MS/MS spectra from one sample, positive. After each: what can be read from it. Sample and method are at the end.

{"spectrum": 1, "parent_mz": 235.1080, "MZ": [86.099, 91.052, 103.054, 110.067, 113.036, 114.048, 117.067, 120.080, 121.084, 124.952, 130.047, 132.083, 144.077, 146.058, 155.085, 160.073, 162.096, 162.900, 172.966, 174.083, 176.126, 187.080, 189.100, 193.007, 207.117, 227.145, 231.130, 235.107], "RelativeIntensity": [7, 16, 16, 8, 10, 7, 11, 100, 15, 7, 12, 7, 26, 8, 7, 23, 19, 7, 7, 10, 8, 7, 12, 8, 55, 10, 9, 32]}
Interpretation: Composition C12H15N2O3+; not identified further. A better scan would help confirm this. Retention time: 78 s.

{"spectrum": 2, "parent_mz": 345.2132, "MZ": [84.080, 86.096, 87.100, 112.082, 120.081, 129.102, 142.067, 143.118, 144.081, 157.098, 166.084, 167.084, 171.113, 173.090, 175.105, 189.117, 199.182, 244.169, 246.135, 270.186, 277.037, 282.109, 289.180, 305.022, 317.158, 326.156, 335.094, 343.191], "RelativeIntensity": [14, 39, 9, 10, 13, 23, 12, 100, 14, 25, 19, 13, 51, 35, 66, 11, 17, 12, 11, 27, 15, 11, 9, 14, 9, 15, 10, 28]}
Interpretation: Best ion formula, uncertain: C15H29N4O5+. A better scan would help confirm this. Retention time: 78 s.

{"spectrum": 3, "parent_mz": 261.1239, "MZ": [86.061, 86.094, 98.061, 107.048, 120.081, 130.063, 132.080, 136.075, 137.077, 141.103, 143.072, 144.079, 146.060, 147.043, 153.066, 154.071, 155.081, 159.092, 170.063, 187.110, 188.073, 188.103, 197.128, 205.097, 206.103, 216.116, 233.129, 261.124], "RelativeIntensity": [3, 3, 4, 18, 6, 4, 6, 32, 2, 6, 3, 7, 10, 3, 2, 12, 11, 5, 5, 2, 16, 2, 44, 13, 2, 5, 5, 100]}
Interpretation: Composition C14H17N2O3+; not identified further. A better scan would help confirm this. Retention time: 78 s.
Peaks: 261.124 precursor | 205.097 C11H13N2O2+ (loss of C3H4O) | 187.110 C13H15O+ (loss of CH2N2O2) | 159.092 C10H11N2+ | 155.081 C7H11N2O2+ | 153.066 C7H9N2O2+ | 147.043 C9H7O2+ | 146.060 C9H8NO+ | 136.075 C8H10NO+ | 132.080 C9H10N+ | 107.048 C7H7O+ | 98.061 C5H8NO+ | 86.061 C4H8NO+

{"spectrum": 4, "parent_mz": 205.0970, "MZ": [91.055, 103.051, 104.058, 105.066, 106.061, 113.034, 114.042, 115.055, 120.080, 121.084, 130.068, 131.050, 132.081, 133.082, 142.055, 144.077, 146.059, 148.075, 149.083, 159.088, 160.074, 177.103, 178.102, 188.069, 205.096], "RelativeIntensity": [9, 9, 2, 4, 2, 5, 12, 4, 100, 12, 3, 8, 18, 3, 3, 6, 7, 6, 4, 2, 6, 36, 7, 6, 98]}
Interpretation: Tentatively O=C1CNC(=O)C(Cc2ccccc2)N1 or a related isomer (C11H12N2O2, [M+H]+). Class: Carboxylic acids and derivatives. Retention time: 79 s.
Possible structures for C11H12N2O2 [M+H]+ (probability): O=C1CNC(=O)C(Cc2ccccc2)N1, p=55% | something else, p=45%
Peaks: 205.096 precursor | 188.069 C11H10NO2+ (loss of NH3) | 148.075 C9H10NO+ (loss of C2H3NO) | 146.059 C9H8NO+ (loss of C2H5NO) | 115.055 C9H7+ (loss of C2H6N2O2) | 113.034 C4H5N2O2+ (loss of C7H8) | 105.066 C3H9N2O2+ | 91.055 C7H7+

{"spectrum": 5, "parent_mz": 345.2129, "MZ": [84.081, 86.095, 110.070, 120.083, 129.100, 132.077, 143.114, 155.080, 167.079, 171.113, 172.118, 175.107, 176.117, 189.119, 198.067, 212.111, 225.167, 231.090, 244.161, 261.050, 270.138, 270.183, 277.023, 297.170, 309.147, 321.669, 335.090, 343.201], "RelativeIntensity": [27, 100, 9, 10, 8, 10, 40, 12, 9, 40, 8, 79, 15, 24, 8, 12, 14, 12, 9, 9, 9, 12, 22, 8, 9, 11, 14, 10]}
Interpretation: Best ion formula, uncertain: C15H29N4O5+. Retention time: 80 s.
Peaks: 176.117 C10H14N3+ | 175.107 C7H15N2O3+ | 155.080 C7H11N2O2+ | 132.077 C4H10N3O2+ | 110.070 C5H8N3+ | 86.095 C5H12N+ | 84.081 C5H10N+

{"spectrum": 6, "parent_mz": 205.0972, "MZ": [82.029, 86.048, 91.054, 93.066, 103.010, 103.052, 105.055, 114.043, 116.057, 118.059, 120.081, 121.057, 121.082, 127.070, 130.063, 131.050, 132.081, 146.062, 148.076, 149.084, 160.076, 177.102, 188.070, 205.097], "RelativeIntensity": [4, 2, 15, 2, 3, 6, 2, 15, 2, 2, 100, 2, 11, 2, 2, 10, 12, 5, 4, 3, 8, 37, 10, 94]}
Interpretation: Tentatively O=C1CNC(=O)C(Cc2ccccc2)N1 or a related isomer (C11H12N2O2, [M+H]+). Class: Carboxylic acids and derivatives. Retention time: 80 s.
Possible structures for C11H12N2O2 [M+H]+ (probability): O=C1CNC(=O)C(Cc2ccccc2)N1, p=55% | something else, p=45%
Peaks: 205.097 precursor | 188.070 C11H10NO2+ (loss of NH3) | 177.102 C10H13N2O+ (loss of CO) | 160.076 C10H10NO+ (loss of CH3NO) | 148.076 C9H10NO+ (loss of C2H3NO) | 132.081 C9H10N+ (loss of C2H3NO2) | 91.054 C7H7+ | 82.029 C4H4NO+

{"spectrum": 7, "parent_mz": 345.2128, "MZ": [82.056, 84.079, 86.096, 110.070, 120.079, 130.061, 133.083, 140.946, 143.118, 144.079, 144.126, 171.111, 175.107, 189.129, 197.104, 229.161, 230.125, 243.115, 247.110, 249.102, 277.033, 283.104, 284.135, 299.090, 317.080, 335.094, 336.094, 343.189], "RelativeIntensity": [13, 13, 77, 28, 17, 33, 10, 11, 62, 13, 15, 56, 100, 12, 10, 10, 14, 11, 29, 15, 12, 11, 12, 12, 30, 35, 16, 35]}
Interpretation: Best ion formula, uncertain: C15H29N4O5+. Retention time: 81 s.
Peaks: 284.135 C13H20N2O5+• | 197.104 C10H15NO3+• | 175.107 C7H15N2O3+ | 171.111 C8H15N2O2+ | 144.079 C10H10N+ | 130.061 C4H8N3O2+ | 110.070 C5H8N3+ | 86.096 C5H12N+

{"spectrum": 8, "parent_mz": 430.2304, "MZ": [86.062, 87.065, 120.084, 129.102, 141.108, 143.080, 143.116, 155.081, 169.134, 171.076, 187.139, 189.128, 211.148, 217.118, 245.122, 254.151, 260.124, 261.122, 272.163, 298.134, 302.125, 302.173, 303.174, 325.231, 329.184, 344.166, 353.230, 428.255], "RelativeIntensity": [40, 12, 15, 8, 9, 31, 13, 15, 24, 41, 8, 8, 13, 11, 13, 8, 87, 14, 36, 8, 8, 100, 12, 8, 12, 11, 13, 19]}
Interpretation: Ion C18H32N5O7+, likely [M+H]+ of C18H31N5O7; structure open. Class: Carboxylic acids and derivatives. A better scan would help confirm this. Retention time: 82 s.
Peaks: 344.166 C14H24N4O6+• | 298.134 C8H20N5O7+ | 260.124 C10H18N3O5+ | 245.122 C9H17N4O4+ | 217.118 C9H17N2O4+ | 171.076 C7H11N2O3+ | 155.081 C7H11N2O2+ | 143.116 C7H15N2O+ | 129.102 C6H13N2O+

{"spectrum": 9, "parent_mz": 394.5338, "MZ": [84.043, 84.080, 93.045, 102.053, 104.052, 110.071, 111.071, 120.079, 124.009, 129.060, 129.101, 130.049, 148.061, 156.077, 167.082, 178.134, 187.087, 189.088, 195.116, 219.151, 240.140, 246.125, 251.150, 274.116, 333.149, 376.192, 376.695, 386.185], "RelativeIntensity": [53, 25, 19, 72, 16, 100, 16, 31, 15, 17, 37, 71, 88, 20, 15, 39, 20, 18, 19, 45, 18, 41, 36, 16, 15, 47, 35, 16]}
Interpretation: Small ions: 130.049 C5H8NO3+, 84.080 C5H10N+. No formula scored well. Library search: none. Retention time: 83 s.

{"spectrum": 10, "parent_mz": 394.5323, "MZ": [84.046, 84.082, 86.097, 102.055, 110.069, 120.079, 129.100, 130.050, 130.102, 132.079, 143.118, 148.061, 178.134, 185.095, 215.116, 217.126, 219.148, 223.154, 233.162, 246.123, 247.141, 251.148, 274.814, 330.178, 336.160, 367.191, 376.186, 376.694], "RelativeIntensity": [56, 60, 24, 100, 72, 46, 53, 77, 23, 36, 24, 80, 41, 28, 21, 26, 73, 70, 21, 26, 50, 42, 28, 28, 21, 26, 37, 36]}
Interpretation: Small ions: 143.118 C7H15N2O+, 130.050 C5H8NO3+, 102.055 C4H8NO2+. No formula scored well. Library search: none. Retention time: 84 s.

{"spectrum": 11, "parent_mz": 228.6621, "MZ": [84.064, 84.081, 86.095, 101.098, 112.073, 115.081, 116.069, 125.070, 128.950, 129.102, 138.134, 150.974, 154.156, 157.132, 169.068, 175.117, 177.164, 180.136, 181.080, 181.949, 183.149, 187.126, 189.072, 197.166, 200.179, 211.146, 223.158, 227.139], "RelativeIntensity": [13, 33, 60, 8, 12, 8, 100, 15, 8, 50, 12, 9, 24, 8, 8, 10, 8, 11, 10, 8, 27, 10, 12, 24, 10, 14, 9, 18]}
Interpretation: No formula scored well. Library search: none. Retention time: 86 s.

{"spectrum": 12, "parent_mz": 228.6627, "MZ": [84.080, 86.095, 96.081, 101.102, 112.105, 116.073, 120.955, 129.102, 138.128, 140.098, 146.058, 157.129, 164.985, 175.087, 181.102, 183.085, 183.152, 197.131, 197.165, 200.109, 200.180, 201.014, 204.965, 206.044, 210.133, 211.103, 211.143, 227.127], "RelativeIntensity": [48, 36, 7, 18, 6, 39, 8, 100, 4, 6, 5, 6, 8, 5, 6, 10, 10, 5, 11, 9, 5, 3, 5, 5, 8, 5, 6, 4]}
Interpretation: No formula scored well. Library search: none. Retention time: 87 s.

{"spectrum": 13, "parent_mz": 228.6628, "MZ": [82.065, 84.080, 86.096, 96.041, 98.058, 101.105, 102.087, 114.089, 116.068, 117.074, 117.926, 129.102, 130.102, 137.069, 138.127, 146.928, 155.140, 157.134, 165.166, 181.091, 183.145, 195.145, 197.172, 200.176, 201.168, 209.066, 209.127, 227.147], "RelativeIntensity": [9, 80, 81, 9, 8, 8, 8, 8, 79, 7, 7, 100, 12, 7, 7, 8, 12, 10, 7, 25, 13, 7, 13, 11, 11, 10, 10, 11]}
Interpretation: No formula scored well. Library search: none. Retention time: 87 s.

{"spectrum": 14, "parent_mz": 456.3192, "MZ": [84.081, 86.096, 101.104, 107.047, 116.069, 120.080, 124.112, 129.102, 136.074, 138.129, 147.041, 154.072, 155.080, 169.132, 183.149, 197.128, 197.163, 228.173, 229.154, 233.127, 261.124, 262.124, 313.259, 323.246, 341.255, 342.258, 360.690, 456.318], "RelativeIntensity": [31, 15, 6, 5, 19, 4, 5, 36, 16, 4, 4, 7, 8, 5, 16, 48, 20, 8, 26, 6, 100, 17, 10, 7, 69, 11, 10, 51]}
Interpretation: Ion C22H42N5O5+, likely [M+H]+ of C22H41N5O5; structure open. Retention time: 89 s.
Peaks: 456.318 precursor | 313.259 C16H33N4O2+ | 233.127 C13H17N2O2+ | 229.154 C11H21N2O3+ | 228.173 C16H22N+ | 197.128 C10H17N2O2+ | 183.149 C10H19N2O+ | 169.132 C9H17N2O+ | 154.072 C5H8N5O+ | 136.074 C8H10NO+ | 129.102 C6H13N2O+ | 124.112 C8H14N+ | 86.096 C5H12N+ | 84.081 C5H10N+

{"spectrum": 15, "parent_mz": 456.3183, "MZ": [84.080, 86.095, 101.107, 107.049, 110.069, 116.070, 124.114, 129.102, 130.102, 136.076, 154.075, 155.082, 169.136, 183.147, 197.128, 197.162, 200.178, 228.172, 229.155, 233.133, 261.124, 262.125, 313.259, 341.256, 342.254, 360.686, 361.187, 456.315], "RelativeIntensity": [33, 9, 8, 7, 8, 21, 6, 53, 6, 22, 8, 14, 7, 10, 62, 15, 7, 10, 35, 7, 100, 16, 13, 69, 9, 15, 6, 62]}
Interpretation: Ion C22H42N5O5+, likely [M+H]+ of C22H41N5O5; structure open. Retention time: 89 s.
Peaks: 456.315 precursor | 342.254 C21H32N3O+ | 313.259 C16H33N4O2+ | 233.133 C18H17+ | 229.155 C14H19N3+• | 228.172 C16H22N+ | 197.128 C10H17N2O2+ | 136.076 C8H10NO+ | 129.102 C6H13N2O+ | 116.070 C5H10NO2+ | 107.049 C7H7O+ | 101.107 C5H13N2+ | 84.080 C5H10N+

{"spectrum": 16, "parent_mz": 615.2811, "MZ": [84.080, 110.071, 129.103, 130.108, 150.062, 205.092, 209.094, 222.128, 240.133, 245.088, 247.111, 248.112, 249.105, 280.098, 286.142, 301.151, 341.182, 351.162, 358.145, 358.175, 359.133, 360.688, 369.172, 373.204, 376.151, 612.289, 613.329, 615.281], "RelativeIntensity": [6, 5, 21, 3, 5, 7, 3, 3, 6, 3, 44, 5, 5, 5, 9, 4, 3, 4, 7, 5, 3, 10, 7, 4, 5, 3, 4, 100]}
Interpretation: Ion C26H43N6O9S+, likely [M+H]+ of C26H42N6O9S; structure open. Retention time: 90 s.
Peaks: 615.281 precursor | 358.145 C20H24NO3S+ | 280.098 C14H18NO3S+ | 249.105 C13H17N2OS+ | 245.088 C8H13N4O5+ | 240.133 C11H18N3O3+ | 222.128 C16H16N+ | 205.092 C6H13N4O4+ | 129.103 C6H13N2O+ | 110.071 C5H8N3+ | 84.080 C5H10N+

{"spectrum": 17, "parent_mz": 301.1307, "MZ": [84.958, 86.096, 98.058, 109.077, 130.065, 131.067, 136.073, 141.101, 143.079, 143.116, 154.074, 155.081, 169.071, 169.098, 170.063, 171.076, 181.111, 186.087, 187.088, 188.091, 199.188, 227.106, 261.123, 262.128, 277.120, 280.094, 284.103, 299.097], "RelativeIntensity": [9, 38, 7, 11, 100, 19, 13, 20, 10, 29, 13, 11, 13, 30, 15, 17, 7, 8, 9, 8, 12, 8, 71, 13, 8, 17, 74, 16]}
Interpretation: Best ion formula, uncertain: C15H17N4O3+. A better scan would help confirm this. Retention time: 90 s.
Peaks: 284.103 C15H14N3O3+ (loss of NH3) | 261.123 C14H17N2O3+ (loss of CN2) | 186.087 C7H12N3O3+ | 171.076 C7H11N2O3+ | 169.071 C6H9N4O2+ | 155.081 C7H11N2O2+ | 154.074 C7H10N2O2+• | 141.101 C7H13N2O+ | 136.073 C6H8N4+• | 130.065 C9H8N+ | 86.096 C5H12N+

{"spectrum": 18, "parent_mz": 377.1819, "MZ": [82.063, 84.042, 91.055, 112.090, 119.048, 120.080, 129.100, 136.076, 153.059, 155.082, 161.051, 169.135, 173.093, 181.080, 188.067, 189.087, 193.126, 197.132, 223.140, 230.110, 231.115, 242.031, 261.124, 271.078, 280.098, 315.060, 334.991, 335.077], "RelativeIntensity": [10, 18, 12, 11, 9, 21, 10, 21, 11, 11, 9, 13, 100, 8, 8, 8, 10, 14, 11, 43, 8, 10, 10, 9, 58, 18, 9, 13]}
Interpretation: Small ions: 91.055 C7H7+. No formula scored well. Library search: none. Retention time: 91 s.

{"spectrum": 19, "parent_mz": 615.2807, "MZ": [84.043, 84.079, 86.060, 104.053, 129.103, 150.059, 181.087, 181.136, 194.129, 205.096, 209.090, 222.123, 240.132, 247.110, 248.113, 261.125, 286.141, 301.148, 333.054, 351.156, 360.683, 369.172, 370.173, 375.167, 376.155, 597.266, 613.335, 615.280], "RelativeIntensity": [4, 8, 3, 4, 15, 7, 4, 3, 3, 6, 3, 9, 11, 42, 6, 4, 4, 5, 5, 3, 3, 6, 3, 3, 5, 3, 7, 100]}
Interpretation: Ion C26H43N6O9S+, likely [M+H]+ of C26H42N6O9S; structure open. A better scan would help confirm this. Retention time: 92 s.
Peaks: 615.280 precursor | 597.266 C26H41N6O8S+ (loss of H2O) | 240.132 C11H18N3O3+ | 222.123 C11H16N3O2+ | 205.096 C11H13N2O2+ | 129.103 C6H13N2O+ | 104.053 C4H10NS+ | 86.060 C4H8NO+ | 84.079 C5H10N+ | 84.043 C4H6NO+

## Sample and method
Source given for the study: Homo sapiens
Acquired on: maXis
Preparation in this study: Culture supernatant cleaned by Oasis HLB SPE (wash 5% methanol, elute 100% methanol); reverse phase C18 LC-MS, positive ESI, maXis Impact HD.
Run details: extract: SPE, 100% methanol elution; medium: brain heart infusion broth; strain: Lactobacillus gasseri EX336960VC03; setting: anaerobic; material: culture supernatant; method: C18 reverse phase, positive ESI, maXis Impact HD
Title: HMP cultures full set
